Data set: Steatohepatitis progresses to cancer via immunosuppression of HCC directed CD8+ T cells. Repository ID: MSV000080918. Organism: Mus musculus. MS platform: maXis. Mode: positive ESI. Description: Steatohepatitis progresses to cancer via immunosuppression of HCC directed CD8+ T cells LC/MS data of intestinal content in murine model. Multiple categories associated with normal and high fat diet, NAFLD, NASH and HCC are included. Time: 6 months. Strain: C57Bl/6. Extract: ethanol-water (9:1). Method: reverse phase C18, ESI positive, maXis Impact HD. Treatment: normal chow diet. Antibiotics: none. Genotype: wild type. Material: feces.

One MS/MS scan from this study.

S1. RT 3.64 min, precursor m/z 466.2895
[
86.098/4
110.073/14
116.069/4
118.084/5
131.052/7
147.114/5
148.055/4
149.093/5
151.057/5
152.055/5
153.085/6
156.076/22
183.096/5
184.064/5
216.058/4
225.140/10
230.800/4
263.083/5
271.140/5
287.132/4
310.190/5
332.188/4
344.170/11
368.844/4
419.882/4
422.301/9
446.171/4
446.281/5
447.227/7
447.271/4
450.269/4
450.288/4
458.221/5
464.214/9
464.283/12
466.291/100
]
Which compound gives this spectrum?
Mass differences fit HF to 446.281. Fragments with one fitting formula: 116.069 C5H10NO2+. No confident formula. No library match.
